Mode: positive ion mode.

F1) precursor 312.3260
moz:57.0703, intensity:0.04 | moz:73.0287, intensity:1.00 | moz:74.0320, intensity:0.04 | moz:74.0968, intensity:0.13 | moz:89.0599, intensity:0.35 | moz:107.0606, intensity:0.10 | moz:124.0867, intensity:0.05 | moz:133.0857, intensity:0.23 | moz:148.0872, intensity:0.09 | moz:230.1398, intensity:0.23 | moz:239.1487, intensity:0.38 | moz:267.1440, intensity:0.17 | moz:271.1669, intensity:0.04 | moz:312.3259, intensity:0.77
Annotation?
Best ion formula, uncertain: C20H42NO+. The call may need more than this one scan. Much of the strong signal is not assigned to this ion. RT = 38.4 min

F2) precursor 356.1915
moz:73.0287, intensity:1.00, ann:C3H5O2+ | moz:88.0763, intensity:0.15 | moz:89.0599, intensity:0.43, ann:C4H9O2+ | moz:91.0578, intensity:0.12 | moz:103.0754, intensity:0.09, ann:C5H11O2+ | moz:133.0859, intensity:0.22, ann:C6H13O3+ | moz:177.1120, intensity:0.09, ann:C8H17O4+ | moz:230.1402, intensity:0.05, ann:C11H20NO4+ | moz:231.1429, intensity:0.05 | moz:283.1754, intensity:0.30, ann:C12H27O7+ (C2H3NO2 lost) | moz:284.1789, intensity:0.05 | moz:311.1686, intensity:0.14, ann:C13H27O8+ (CH3NO lost) | moz:354.3349, intensity:0.11 | moz:356.1922, intensity:0.23, ann:C14H30NO9+ (precursor)
What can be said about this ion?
C14H30NO9+; most likely C14H26O9 as [M+NH4]+. No structure assigned. RT = 38.5 min.
Candidates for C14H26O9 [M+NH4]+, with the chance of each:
  O=C(O)CCOCCOCCOCCOCCOCCC(=O)O: 19%
  O=COCCOCCOCCOCCOCCOCCOC=O (in silico): 14%
  something else: 67%

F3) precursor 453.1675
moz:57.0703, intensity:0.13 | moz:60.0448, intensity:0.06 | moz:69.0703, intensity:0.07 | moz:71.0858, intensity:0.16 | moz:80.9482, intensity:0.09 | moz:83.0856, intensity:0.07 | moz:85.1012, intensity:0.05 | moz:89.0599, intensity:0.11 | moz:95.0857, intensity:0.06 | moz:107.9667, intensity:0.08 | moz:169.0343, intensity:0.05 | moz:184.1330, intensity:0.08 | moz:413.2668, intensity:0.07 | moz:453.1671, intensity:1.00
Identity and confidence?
Small ions: 95.0857 C7H11+, 89.0599 C4H9O2+, 85.1012 C6H13+, 83.0856 C6H11+, 71.0858 C5H11+, 69.0703 C5H9+, 60.0448 C2H6NO+, 57.0703 C4H9+. No confident formula. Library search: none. RT = 38.5 min

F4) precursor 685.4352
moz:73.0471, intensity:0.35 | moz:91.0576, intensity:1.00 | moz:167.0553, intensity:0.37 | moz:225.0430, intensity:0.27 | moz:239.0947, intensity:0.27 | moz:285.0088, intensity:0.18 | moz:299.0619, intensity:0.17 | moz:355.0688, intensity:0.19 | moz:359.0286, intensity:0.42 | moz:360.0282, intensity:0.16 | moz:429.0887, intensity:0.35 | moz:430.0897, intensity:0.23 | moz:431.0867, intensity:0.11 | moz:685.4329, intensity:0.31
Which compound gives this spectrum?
Ion formula C42H63NaO4P+; adduct and structure open. Another ion of the same compound would help confirm this. Much of the strong signal is not assigned to this ion. RT = 38.6 min

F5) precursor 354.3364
moz:57.0704, intensity:0.29, ann:C4H9+ | moz:67.0546, intensity:0.28, ann:C5H7+ | moz:69.0702, intensity:0.55, ann:C5H9+ | moz:73.0287, intensity:1.00, ann:C3H5O2+ | moz:81.0701, intensity:0.50, ann:C6H9+ | moz:83.0857, intensity:0.48, ann:C6H11+ | moz:89.0599, intensity:0.39 | moz:95.0857, intensity:0.47, ann:C7H11+ | moz:97.1013, intensity:0.38, ann:C7H13+ | moz:109.1011, intensity:0.27, ann:C8H13+ | moz:230.1398, intensity:0.72 | moz:283.1746, intensity:0.28 | moz:312.3253, intensity:0.61, ann:C20H42NO+ (C2H2O lost) | moz:354.3375, intensity:0.47, ann:C22H44NO2+ (precursor)
Best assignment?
Best ion formula, uncertain: C22H44NO2+. RT = 38.6 min

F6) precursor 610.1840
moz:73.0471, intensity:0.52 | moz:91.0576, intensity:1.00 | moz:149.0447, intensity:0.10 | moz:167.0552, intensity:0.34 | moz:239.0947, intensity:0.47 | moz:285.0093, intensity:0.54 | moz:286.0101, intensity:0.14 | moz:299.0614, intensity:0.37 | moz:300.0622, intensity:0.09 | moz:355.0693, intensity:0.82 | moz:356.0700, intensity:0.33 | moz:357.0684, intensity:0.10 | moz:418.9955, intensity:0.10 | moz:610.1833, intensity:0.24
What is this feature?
Likely siloxane background ion. RT = 38.6 min

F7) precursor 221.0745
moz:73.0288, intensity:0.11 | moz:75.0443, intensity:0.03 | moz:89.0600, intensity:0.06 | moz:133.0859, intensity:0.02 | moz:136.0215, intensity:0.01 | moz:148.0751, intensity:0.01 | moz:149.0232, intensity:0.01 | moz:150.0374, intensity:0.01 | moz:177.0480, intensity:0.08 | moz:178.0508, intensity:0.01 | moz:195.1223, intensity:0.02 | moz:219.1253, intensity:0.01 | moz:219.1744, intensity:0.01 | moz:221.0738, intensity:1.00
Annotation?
Ion formula C11H13N2OS+; adduct and structure open. RT = 38.6 min

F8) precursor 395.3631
moz:57.0702, intensity:0.08, ann:C4H9+ | moz:69.0703, intensity:0.15, ann:C5H9+ | moz:81.0702, intensity:0.18, ann:C6H9+ | moz:83.0858, intensity:0.17, ann:C6H11+ | moz:95.0857, intensity:0.17, ann:C7H11+ | moz:97.1014, intensity:0.13, ann:C7H13+ | moz:109.1014, intensity:0.12, ann:C8H13+ | moz:227.1179, intensity:0.13 | moz:281.1650, intensity:0.11 | moz:336.3251, intensity:0.16, ann:C22H42NO+ (C2H5NO lost) | moz:353.3525, intensity:0.18, ann:C22H45N2O+ (C2H2O lost) | moz:380.1706, intensity:0.09 | moz:381.1790, intensity:0.12 | moz:395.3634, intensity:1.00, ann:C24H47N2O2+ (precursor)
What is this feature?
Best ion formula, uncertain: C24H47N2O2+. RT = 38.6 min

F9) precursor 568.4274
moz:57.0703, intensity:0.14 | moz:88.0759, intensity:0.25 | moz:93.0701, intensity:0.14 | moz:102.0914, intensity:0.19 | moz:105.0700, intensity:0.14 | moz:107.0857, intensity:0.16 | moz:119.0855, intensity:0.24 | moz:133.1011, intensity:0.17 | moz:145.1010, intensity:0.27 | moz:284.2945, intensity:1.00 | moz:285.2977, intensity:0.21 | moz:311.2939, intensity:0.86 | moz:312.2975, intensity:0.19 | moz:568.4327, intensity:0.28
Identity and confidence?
Small ions: 145.1010 C11H13+, 133.1011 C10H13+, 119.0855 C9H11+, 107.0857 C8H11+, 105.0700 C8H9+, 93.0701 C7H9+, 88.0759 C4H10NO+, 57.0703 C4H9+. No confident formula. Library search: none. RT = 38.6 min

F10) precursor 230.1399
moz:57.0703, intensity:0.03, ann:C4H9+ | moz:58.0655, intensity:0.28, ann:C3H8N+ | moz:62.0604, intensity:0.05 | moz:82.0654, intensity:0.04, ann:C5H8N+ | moz:95.0856, intensity:0.03, ann:C7H11+ | moz:107.0605, intensity:0.03, ann:C6H7N2+ | moz:124.0869, intensity:0.11, ann:C6H10N3+ | moz:148.0870, intensity:0.06, ann:C8H10N3+ (C4H6N2 lost) | moz:148.9932, intensity:0.08 | moz:149.0819, intensity:0.04, ann:C7H9N4+ (C5H7N lost) | moz:189.1133, intensity:0.04, ann:C10H13N4+ (C2H3N lost) | moz:228.2321, intensity:0.04 | moz:228.2680, intensity:0.05 | moz:230.1399, intensity:1.00, ann:C12H16N5+ (precursor)
What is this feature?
Best ion formula, uncertain: C12H16N5+. RT = 38.6 min.
Candidates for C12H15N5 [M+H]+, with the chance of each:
  Cc1cc(C)nc(Nc2nc(C)cc(C)n2)n1: 12%
  Cc1cc(Nc2cc(C)nc(C)n2)nc(C)n1: 12%
  Cc1cc(Nc2nc(C)cc(C)n2)nc(C)n1 (in silico): 4%
  something else: 72%

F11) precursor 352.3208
moz:57.0703, intensity:0.37, ann:C4H9+ | moz:67.0547, intensity:0.42, ann:C5H7+ | moz:69.0703, intensity:0.55, ann:C5H9+ | moz:71.0858, intensity:0.28, ann:C5H11+ | moz:81.0701, intensity:0.80, ann:C6H9+ | moz:83.0859, intensity:0.43, ann:C6H11+ | moz:95.0857, intensity:0.85, ann:C7H11+ | moz:97.1013, intensity:0.41, ann:C7H13+ | moz:109.1011, intensity:0.53, ann:C8H13+ | moz:123.1168, intensity:0.25, ann:C9H15+ | moz:199.9654, intensity:0.31 | moz:230.1399, intensity:1.00 | moz:335.2938, intensity:0.57, ann:C22H39O2+ (NH3 lost) | moz:352.3211, intensity:0.67, ann:C22H42NO2+ (precursor)
What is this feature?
Best ion formula, uncertain: C22H42NO2+. RT = 38.6 min

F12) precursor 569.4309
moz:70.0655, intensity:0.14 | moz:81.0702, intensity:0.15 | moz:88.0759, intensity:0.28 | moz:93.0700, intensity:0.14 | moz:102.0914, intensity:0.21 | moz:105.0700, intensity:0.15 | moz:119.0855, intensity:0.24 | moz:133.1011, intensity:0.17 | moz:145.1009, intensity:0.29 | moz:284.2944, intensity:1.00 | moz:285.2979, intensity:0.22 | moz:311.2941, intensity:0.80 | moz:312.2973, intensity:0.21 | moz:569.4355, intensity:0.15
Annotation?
Small ions: 145.1009 C11H13+, 133.1011 C10H13+, 119.0855 C9H11+, 105.0700 C8H9+, 93.0700 C7H9+, 88.0759 C4H10NO+, 81.0702 C6H9+, 70.0655 C4H8N+. Candidate ion formulas, none certain: C35H57N2O4+ 0.20. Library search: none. RT = 38.6 min

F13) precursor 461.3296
moz:55.0183, intensity:0.05, ann:C3H3O+ | moz:57.0703, intensity:0.24, ann:C4H9+ | moz:71.0859, intensity:0.25, ann:C5H11+ | moz:73.0287, intensity:0.23, ann:C3H5O2+ | moz:77.0058, intensity:0.09, ann:C2H5OS+ | moz:85.1014, intensity:0.17, ann:C6H13+ | moz:87.0443, intensity:0.12, ann:C4H7O2+ | moz:105.0006, intensity:0.54, ann:C3H5O2S+ | moz:119.0161, intensity:1.00, ann:C4H7O2S+ | moz:119.0855, intensity:0.09, ann:C9H11+ | moz:120.0198, intensity:0.04 | moz:137.0265, intensity:0.06, ann:C4H9O3S+ | moz:191.0372, intensity:0.14, ann:C7H11O4S+ | moz:461.3285, intensity:0.17, ann:C25H49O5S+ (precursor)
Which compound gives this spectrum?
Best ion formula, uncertain: C25H49O5S+. RT = 38.6 min

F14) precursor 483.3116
moz:57.0703, intensity:0.01 | moz:69.0451, intensity:0.08 | moz:89.0602, intensity:0.02 | moz:109.0262, intensity:0.03, ann:C4H6NaO2+ | moz:159.0084, intensity:0.50 | moz:160.0120, intensity:0.03 | moz:161.0040, intensity:0.02 | moz:283.2637, intensity:0.02, ann:C18H35O2+ | moz:347.2916, intensity:0.03, ann:C21H40NaO2+ | moz:348.2967, intensity:0.02 | moz:397.2744, intensity:0.17, ann:C21H42NaO3S+ (C4H6O2 lost) | moz:398.2787, intensity:0.05 | moz:441.2996, intensity:0.01 | moz:483.3110, intensity:1.00, ann:C25H48NaO5S+ (precursor)
Identity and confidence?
Best ion formula, uncertain: C25H48NaO5S+. RT = 38.6 min

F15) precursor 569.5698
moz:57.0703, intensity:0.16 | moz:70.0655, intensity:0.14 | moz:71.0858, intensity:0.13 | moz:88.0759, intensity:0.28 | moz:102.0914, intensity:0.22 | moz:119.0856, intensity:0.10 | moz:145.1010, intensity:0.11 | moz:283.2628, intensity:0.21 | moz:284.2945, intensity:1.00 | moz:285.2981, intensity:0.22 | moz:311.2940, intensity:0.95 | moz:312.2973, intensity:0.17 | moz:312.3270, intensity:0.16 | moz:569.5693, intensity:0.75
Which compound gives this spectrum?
Best ion formula, uncertain: C36H74NO3+. The selected precursor is its M+1 isotope peak. RT = 38.7 min

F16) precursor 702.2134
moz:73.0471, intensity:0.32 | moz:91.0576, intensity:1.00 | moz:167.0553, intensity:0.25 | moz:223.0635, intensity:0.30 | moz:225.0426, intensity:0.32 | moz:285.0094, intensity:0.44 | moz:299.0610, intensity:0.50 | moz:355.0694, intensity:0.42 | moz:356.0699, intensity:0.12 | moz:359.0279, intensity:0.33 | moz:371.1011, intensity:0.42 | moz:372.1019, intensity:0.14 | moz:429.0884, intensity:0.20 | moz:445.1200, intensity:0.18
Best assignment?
Likely siloxane background ion. RT = 38.7 min

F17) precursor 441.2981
moz:57.0702, intensity:0.06, ann:C4H9+ | moz:69.0702, intensity:0.07, ann:C5H9+ | moz:71.0857, intensity:0.07, ann:C5H11+ | moz:80.9481, intensity:0.05 | moz:87.8738, intensity:0.05 | moz:89.0599, intensity:0.08 | moz:107.0846, intensity:0.06, ann:C8H11+ | moz:119.0854, intensity:0.32, ann:C9H11+ | moz:157.0985, intensity:0.05 | moz:219.7696, intensity:0.06 | moz:280.8784, intensity:0.06 | moz:314.8989, intensity:0.05 | moz:315.1572, intensity:0.06, ann:C17H24NaO4+ | moz:441.2981, intensity:1.00, ann:C26H42NaO4+ (precursor)
Best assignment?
[M+Na]+ of C26H42O4; a weak lead is Diisononyl phthalate, CC(C)CCCCCCOC(=O)c1ccccc1C(=O)OCCCCCCC(C)C or something close to it. Likely class: Benzene and substituted derivatives. Another ion of the same compound would help confirm this. RT = 38.9 min

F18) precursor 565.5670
moz:57.0702, intensity:0.05, ann:C4H9+ | moz:95.0858, intensity:0.03 | moz:107.9668, intensity:0.03 | moz:281.2946, intensity:0.24, ann:C18H37N2+ | moz:282.2785, intensity:0.99, ann:C18H36NO+ | moz:283.2822, intensity:0.21 | moz:299.3049, intensity:0.15, ann:C18H39N2O+ | moz:300.3106, intensity:0.03 | moz:309.3260, intensity:0.25, ann:C20H41N2+ | moz:310.3096, intensity:1.00, ann:C20H40NO+ | moz:311.3140, intensity:0.24 | moz:312.3165, intensity:0.02 | moz:327.3383, intensity:0.09, ann:C20H43N2O+ | moz:565.5667, intensity:0.52, ann:C36H73N2O2+ (precursor)
What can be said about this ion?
[M+H]+ of C36H72N2O2; probably N-[2-(hexadecanoylamino)ethyl]octadecanamide, CCCCCCCCCCCCCCCCCC(=O)NCCNC(=O)CCCCCCCCCCCCCCC or a near isomer. RT = 38.9 min.
Candidates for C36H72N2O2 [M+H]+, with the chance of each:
  N-[2-(hexadecanoylamino)ethyl]octadecanamide, CCCCCCCCCCCCCCCCCC(=O)NCCNC(=O)CCCCCCCCCCCCCCC: 73%
  something else: 27%

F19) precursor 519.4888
moz:57.0703, intensity:0.05, ann:C4H9+ | moz:58.0656, intensity:0.05, ann:C3H8N+ | moz:67.0546, intensity:0.05, ann:C5H7+ | moz:69.0703, intensity:0.04, ann:C5H9+ | moz:81.0702, intensity:0.28, ann:C6H9+ | moz:84.0811, intensity:0.09, ann:C5H10N+ | moz:95.0857, intensity:0.07, ann:C7H11+ | moz:123.1168, intensity:1.00, ann:C9H15+ | moz:124.1202, intensity:0.10 | moz:380.3525, intensity:0.07, ann:C24H46NO2+ | moz:418.4029, intensity:0.04, ann:C28H52NO+ | moz:446.3990, intensity:0.30, ann:C29H52NO2+ (C4H11N lost) | moz:447.4026, intensity:0.12 | moz:519.4884, intensity:0.98, ann:C33H63N2O2+ (precursor)
What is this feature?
C33H63N2O2+; most likely C33H62N2O2 as [M+H]+. No structure assigned. RT = 39.0 min.
Candidates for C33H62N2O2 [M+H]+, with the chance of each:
  CCCCCCCCCCCCCCCCCCCCC1CC(=O)N(C2CC(C)(C)NC(C)(C)C2)C1=O (in silico): 19%
  something else: 81%

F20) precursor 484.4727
moz:57.0703, intensity:0.09, ann:C4H9+ | moz:70.0655, intensity:0.09 | moz:71.0858, intensity:0.07, ann:C5H11+ | moz:85.1013, intensity:0.05, ann:C6H13+ | moz:88.0759, intensity:0.21 | moz:102.0915, intensity:0.15 | moz:228.2320, intensity:0.74, ann:C14H30NO+ | moz:229.2354, intensity:0.13 | moz:246.2425, intensity:0.06, ann:C14H32NO2+ | moz:255.2317, intensity:0.08, ann:C16H31O2+ | moz:256.2629, intensity:0.08, ann:C16H34NO+ | moz:283.2630, intensity:0.71, ann:C18H35O2+ | moz:284.2664, intensity:0.15 | moz:484.4723, intensity:1.00, ann:C30H62NO3+ (precursor)
Annotation?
Best ion formula, uncertain: C30H62NO3+. RT = 39.1 min

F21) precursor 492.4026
moz:102.9852, intensity:0.02 | moz:270.2427, intensity:1.00, ann:C16H32NO2+ | moz:271.2459, intensity:0.19 | moz:298.2743, intensity:0.02 | moz:492.4023, intensity:0.49, ann:C28H55NNaO4+ (precursor)
Which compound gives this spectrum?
[M+Na]+ of C28H55NO4; a weak lead is 2-[dodecanoyl(2-hydroxyethyl)amino]ethyl dodecanoate, CCCCCCCCCCCC(=O)OCCN(CCO)C(=O)CCCCCCCCCCC or something close to it. RT = 39.1 min.
Candidates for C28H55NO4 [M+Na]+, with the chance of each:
  2-[dodecanoyl(2-hydroxyethyl)amino]ethyl dodecanoate, CCCCCCCCCCCC(=O)OCCN(CCO)C(=O)CCCCCCCCCCC: 54%
  something else: 46%

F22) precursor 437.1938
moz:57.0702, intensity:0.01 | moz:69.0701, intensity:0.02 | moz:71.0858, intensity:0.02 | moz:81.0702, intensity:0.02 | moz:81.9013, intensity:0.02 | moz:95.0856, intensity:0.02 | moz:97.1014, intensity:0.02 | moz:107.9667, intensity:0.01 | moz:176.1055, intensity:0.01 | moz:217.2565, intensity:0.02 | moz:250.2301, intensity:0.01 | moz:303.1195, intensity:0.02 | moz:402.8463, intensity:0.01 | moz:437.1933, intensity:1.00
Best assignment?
Best ion formula, uncertain: C24H30NaO6+. RT = 39.1 min

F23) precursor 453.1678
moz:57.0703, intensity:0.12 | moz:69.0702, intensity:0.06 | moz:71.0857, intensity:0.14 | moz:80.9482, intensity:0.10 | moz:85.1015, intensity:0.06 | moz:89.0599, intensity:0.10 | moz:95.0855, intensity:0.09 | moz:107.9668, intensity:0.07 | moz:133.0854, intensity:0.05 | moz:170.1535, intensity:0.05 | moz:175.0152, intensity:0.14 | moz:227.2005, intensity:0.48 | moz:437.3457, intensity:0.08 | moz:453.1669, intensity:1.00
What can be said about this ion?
Small ions: 95.0855 C7H11+, 89.0599 C4H9O2+, 85.1015 C6H13+, 71.0857 C5H11+, 69.0702 C5H9+, 57.0703 C4H9+. No confident formula. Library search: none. RT = 39.1 min

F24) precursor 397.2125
moz:57.0704, intensity:0.07, ann:C4H9+ | moz:110.0966, intensity:0.06, ann:C7H12N+ | moz:119.0857, intensity:0.09, ann:C9H11+ | moz:129.0547, intensity:0.05, ann:C6H9O3+ | moz:174.0912, intensity:0.37, ann:C11H12NO+ | moz:199.0728, intensity:0.06 | moz:226.1429, intensity:0.07, ann:C12H20NO3+ | moz:227.1180, intensity:0.11, ann:C14H15N2O+ | moz:238.1431, intensity:0.10, ann:C13H20NO3+ | moz:281.1649, intensity:0.08, ann:C18H21N2O+ | moz:299.1624, intensity:0.06 | moz:381.1821, intensity:0.12, ann:C22H25N2O4+ (CH4 lost) | moz:395.1955, intensity:0.14 | moz:397.2123, intensity:1.00, ann:C23H29N2O4+ (precursor)
Which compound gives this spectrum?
C23H29N2O4+; most likely C23H28N2O4 as [M+H]+. No structure assigned. RT = 39.2 min.
Candidates, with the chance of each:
  Paynantheine, C=CC1CN2CCc3c([nH]c4cccc(OC)c34)C2CC1C(=COC)C(=O)OC as [M+H]+: 5%
  7-Hydroxymitragynine, CCC1CN2CCC3(O)C(=Nc4cccc(OC)c43)C2CC1C(=COC)C(=O)OC as [M+H-H2O]+: 5%
  something else: 90%

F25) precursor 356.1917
moz:73.0288, intensity:1.00, ann:C3H5O2+ | moz:74.0321, intensity:0.05 | moz:89.0599, intensity:0.45, ann:C4H9O2+ | moz:103.0756, intensity:0.06, ann:C5H11O2+ | moz:124.0870, intensity:0.07 | moz:133.0858, intensity:0.26, ann:C6H13O3+ | moz:177.1118, intensity:0.12, ann:C8H17O4+ | moz:205.1066, intensity:0.04 | moz:283.1745, intensity:0.27, ann:C12H27O7+ (C2H3NO2 lost) | moz:284.1783, intensity:0.04 | moz:311.1706, intensity:0.20, ann:C13H27O8+ (CH3NO lost) | moz:354.1461, intensity:0.05 | moz:354.3737, intensity:0.05 | moz:356.1913, intensity:0.24, ann:C14H30NO9+ (precursor)
What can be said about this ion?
C14H30NO9+; most likely C14H26O9 as [M+NH4]+. No structure assigned. RT = 39.2 min.
Candidates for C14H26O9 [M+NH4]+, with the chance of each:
  O=C(O)CCOCCOCCOCCOCCOCCC(=O)O: 19%
  O=COCCOCCOCCOCCOCCOCCOC=O (in silico): 14%
  something else: 67%

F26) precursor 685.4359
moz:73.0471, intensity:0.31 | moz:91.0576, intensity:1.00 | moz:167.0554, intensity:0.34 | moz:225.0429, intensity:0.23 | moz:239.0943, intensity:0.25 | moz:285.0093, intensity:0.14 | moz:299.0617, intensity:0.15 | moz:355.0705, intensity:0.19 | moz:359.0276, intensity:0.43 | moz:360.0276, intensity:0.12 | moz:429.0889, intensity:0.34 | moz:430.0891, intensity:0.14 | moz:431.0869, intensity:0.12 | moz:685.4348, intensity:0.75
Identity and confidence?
Ion formula C42H63NaO4P+; adduct and structure open. Another ion of the same compound would help confirm this. RT = 39.3 min

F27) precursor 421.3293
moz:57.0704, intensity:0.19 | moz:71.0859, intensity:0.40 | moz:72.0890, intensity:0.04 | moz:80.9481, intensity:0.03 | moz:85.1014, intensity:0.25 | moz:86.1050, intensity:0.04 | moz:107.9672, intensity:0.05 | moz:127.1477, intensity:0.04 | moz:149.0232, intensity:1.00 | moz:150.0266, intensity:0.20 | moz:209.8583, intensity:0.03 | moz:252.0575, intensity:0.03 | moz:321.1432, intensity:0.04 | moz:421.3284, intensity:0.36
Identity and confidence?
Small ions: 85.1014 C6H13+, 71.0859 C5H11+, 57.0704 C4H9+. No confident formula. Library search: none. RT = 39.3 min

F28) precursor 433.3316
moz:57.0703, intensity:0.47, ann:C4H9+ | moz:71.0859, intensity:1.00, ann:C5H11+ | moz:85.1014, intensity:0.80, ann:C6H13+ | moz:89.0598, intensity:0.04 | moz:107.0856, intensity:0.07, ann:C8H11+ | moz:119.0856, intensity:0.52, ann:C9H11+ | moz:120.0889, intensity:0.05 | moz:127.1482, intensity:0.06, ann:C9H19+ | moz:135.0805, intensity:0.18, ann:C9H11O+ | moz:149.0233, intensity:0.77, ann:C8H5O3+ | moz:150.0269, intensity:0.07 | moz:167.0332, intensity:0.04, ann:C8H7O4+ | moz:415.2095, intensity:0.05 | moz:431.3476, intensity:0.05
Which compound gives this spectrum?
C27H45O4+; most likely C27H44O4 as [M+H]+. No structure assigned. RT = 39.3 min.
Candidates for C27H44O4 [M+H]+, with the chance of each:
  CC(C)CCCCCCCOC(=O)c1ccccc1C(=O)OCCCCCCC(C)C: 14%
  2-O-decyl 1-O-nonyl benzene-1,2-dicarboxylate, CCCCCCCCCCOC(=O)c1ccccc1C(=O)OCCCCCCCCC: 9%
  something else: 77%

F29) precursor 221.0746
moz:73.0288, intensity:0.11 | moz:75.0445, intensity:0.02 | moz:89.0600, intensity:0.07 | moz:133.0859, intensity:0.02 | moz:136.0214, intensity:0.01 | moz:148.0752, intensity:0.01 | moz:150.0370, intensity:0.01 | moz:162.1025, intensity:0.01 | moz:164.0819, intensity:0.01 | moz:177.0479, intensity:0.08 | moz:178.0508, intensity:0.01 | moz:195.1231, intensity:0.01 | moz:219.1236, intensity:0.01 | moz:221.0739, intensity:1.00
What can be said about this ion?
Ion formula C11H13N2OS+; adduct and structure open. RT = 39.3 min

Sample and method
Organism: Mitragyna speciosa
Acquired on: Q Exactive Plus
Material: leaf
Strain: red vein
Method: positive mode, Q Exactive Plus
Project: Mitragyna speciosa alkaloid fraction from MeOH crude extract
